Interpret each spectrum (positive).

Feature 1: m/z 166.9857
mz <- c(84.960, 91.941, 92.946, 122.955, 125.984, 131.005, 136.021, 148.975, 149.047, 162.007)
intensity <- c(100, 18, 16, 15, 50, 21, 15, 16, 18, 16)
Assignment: Reads as inorganic or metal-containing ion. This scan alone may not settle the call. Confidence 0.77. Retention time: 2.0 min.

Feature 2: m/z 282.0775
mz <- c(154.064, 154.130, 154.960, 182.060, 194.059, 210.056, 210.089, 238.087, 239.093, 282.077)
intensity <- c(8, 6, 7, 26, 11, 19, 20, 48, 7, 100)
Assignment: Tentative composition C16H12NO4+. Retention time: 2.0 min.

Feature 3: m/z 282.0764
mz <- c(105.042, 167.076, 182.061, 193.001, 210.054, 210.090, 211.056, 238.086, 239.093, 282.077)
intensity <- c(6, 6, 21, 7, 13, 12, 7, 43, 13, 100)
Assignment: Tentative composition C16H12NO4+. Retention time: 2.0 min.

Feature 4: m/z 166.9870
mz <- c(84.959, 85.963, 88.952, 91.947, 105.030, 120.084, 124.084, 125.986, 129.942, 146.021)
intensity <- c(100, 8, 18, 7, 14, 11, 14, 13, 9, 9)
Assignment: Reads as inorganic or metal-containing ion. Confidence 0.80. Retention time: 2.0 min.

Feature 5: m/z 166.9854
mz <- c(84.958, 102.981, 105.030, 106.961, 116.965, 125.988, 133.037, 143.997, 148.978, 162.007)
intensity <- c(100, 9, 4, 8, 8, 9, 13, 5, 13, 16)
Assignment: Reads as inorganic or metal-containing ion. This scan alone may not settle the call. Confidence 0.76. Retention time: 2.0 min.

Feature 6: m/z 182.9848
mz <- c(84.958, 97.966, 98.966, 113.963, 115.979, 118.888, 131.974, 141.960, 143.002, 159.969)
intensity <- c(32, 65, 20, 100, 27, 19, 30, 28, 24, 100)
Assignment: Reads as inorganic or metal-containing ion. This scan alone may not settle the call. Confidence 0.78. Retention time: 2.1 min.

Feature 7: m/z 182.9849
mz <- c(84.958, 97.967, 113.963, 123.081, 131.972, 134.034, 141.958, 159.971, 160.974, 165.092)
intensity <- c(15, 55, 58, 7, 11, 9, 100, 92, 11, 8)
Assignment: Reads as inorganic or metal-containing ion. Confidence 0.80. Retention time: 2.1 min.

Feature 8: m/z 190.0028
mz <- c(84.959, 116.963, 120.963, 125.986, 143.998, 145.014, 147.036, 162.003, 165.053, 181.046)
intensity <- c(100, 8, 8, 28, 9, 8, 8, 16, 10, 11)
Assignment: Reads as inorganic or metal-containing ion. This scan alone may not settle the call. Confidence 0.76. Retention time: 2.1 min.

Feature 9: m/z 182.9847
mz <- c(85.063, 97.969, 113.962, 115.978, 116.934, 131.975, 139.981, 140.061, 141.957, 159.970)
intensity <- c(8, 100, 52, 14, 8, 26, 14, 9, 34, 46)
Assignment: Reads as inorganic or metal-containing ion. Confidence 0.80. Retention time: 2.1 min.

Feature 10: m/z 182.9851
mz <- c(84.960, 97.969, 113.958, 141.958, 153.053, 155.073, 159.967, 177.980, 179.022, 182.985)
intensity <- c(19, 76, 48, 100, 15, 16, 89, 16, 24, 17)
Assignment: Reads as inorganic or metal-containing ion. This scan alone may not settle the call. Confidence 0.78. Retention time: 2.1 min.

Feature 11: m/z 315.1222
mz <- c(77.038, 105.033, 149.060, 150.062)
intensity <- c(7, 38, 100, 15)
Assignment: Likely Diethylene glycol dibenzoate, O=C(OCCOCCOC(=O)c1ccccc1)c1ccccc1 (C18H18O5, [M+H]+). This scan alone may not settle the call. Confidence 0.79. Retention time: 2.1 min.
Ranked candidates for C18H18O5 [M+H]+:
  Diethylene glycol dibenzoate, O=C(OCCOCCOC(=O)c1ccccc1)c1ccccc1: 0.79
  none of these: 0.21
Peaks:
  m/z 77.038 C6H5+ phenyl
  m/z 105.033 C7H5O+ benzoyl
  m/z 149.060 C9H9O2+ (piece *CCOC(=O)c1ccccc1)

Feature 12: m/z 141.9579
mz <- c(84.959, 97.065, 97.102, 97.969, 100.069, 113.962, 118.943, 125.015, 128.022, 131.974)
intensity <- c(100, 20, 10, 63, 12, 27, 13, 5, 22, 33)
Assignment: Reads as inorganic or metal-containing ion. Confidence 0.80. Retention time: 2.2 min.

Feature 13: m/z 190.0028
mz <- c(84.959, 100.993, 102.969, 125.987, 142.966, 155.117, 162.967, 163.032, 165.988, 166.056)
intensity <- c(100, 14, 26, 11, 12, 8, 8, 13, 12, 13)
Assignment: Reads as inorganic or metal-containing ion. This scan alone may not settle the call. Confidence 0.77. Retention time: 2.2 min.

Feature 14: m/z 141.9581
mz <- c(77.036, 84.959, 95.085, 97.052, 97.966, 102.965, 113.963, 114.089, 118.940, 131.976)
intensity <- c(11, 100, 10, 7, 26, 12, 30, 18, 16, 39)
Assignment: Reads as inorganic or metal-containing ion. Confidence 0.80. Retention time: 2.2 min.

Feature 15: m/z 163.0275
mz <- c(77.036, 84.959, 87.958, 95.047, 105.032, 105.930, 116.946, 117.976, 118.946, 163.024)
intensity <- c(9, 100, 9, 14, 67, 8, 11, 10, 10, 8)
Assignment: Reads as inorganic or metal-containing ion. Confidence 0.80. Retention time: 2.2 min.

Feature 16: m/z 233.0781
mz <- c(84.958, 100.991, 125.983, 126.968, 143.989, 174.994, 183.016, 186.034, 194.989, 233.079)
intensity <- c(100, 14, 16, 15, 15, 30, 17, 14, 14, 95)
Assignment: Tentative composition C11H14NaO4+. This ion alone may not settle the call. Some main peaks are unassigned, so the spectrum may be mixed. Retention time: 2.2 min.

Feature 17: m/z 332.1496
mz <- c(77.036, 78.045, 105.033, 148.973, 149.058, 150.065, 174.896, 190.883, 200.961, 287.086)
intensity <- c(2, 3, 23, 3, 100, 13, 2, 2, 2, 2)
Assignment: Composition C18H22NO5+; not identified further. This scan alone may not settle the call. Retention time: 2.2 min.

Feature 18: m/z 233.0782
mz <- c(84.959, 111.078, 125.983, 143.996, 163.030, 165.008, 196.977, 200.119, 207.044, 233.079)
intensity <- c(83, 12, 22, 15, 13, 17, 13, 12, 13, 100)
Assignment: Tentative composition C11H14NaO4+. This ion alone may not settle the call. Some main peaks are unassigned, so the spectrum may be mixed. Retention time: 2.2 min.

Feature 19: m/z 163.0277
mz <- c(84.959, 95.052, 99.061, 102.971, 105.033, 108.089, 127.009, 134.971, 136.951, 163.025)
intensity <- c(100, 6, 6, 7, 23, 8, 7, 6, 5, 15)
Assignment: Reads as inorganic or metal-containing ion. Confidence 0.80. Retention time: 2.2 min.

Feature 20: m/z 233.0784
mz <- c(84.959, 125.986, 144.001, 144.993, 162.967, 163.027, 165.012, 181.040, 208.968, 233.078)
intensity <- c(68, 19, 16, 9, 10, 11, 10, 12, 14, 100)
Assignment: Tentative composition C11H14NaO4+. This ion alone may not settle the call. Some main peaks are unassigned, so the spectrum may be mixed. Retention time: 2.2 min.

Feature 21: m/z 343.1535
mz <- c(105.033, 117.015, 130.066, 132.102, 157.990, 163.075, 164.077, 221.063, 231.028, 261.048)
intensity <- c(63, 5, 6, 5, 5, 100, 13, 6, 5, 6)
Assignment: [M+H]+ of C20H22O5; a weak lead is Di(propylene glycol) dibenzoate, CC(COCC(C)OC(=O)c1ccccc1)OC(=O)c1ccccc1 or something close to it. This scan alone may not settle the call. Confidence 0.69. Retention time: 2.3 min.
Ranked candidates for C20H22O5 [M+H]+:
  Di(propylene glycol) dibenzoate, CC(COCC(C)OC(=O)c1ccccc1)OC(=O)c1ccccc1: 0.40
  3-(2-benzoyloxypropoxy)propyl benzoate, CC(COCCCOC(=O)c1ccccc1)OC(=O)c1ccccc1: 0.13
  2-(2-benzoyloxypropoxy)propyl benzoate, CC(COC(=O)c1ccccc1)OCC(C)OC(=O)c1ccccc1: 0.07
  none of these: 0.40
Peaks:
  m/z 105.033 C7H5O+
  m/z 163.075 C10H11O2+
  m/z 231.028 C12H7O5+

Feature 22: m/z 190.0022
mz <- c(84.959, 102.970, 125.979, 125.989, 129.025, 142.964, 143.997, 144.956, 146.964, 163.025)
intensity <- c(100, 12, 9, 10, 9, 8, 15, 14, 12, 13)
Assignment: Reads as inorganic or metal-containing ion. This scan alone may not settle the call. Confidence 0.75. Retention time: 2.3 min.

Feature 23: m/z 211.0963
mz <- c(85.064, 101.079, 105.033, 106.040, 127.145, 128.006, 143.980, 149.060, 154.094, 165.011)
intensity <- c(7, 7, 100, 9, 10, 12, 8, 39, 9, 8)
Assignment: Tentative composition C11H15O4+. May be an in-source fragment. Confidence 0.73. Retention time: 2.3 min.
Peaks:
  m/z 85.064 C5H9O+
  m/z 105.033 C7H5O+
  m/z 149.060 C9H9O2+ (loss of C2H6O2)

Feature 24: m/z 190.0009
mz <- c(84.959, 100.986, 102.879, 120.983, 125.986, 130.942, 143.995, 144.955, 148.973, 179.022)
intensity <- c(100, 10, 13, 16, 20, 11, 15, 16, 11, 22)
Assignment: Neutral losses: CH2O2 to 143.995, CH2O2 + H2O to 125.986. No formula scored well. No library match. Retention time: 2.3 min.

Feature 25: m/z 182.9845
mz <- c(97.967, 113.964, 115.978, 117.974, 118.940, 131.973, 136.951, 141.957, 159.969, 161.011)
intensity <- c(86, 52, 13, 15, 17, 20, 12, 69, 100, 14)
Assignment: Reads as inorganic or metal-containing ion. Confidence 0.80. Retention time: 2.4 min.

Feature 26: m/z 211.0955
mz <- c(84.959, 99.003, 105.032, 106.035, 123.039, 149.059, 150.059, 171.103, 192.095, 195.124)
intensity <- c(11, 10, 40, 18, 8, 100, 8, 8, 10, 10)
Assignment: Tentative composition C11H15O4+. This scan alone may not settle the call. Retention time: 2.4 min.

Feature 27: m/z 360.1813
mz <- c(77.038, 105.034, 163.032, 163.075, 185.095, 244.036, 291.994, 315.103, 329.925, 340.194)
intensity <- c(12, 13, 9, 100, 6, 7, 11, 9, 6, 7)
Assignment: Composition C20H26NO5+; not identified further. This scan alone may not settle the call. Confidence 0.95. Retention time: 2.4 min.
Peaks:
  m/z 77.038 C6H5+
  m/z 105.034 C7H5O+
  m/z 163.075 C10H11O2+
  m/z 185.095 C13H13O+

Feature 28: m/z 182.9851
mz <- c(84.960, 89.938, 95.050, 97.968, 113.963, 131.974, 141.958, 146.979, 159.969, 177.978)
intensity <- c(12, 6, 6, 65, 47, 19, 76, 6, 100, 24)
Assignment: Reads as inorganic or metal-containing ion. Confidence 0.80. Retention time: 2.4 min.

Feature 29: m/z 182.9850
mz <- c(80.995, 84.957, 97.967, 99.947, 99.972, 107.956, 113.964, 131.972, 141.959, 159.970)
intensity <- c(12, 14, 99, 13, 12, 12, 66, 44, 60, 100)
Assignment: Reads as inorganic or metal-containing ion. Confidence 0.80. Retention time: 2.4 min.

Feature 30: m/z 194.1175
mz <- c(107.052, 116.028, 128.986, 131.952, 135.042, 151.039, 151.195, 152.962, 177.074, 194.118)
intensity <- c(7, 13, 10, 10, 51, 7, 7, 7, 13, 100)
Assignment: Tentative composition C11H16NO2+. Retention time: 2.4 min.

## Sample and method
Instrument: maXis
Study design: Fecal metabolomics of infants sampled at two time points, with some infants classed by rotavirus vaccine response. The design allows comparison of time points and of responders versus non-responders.
Run type: pooled QC
Project: CMI - UVA Fecal Metabolomics 10.11.2018
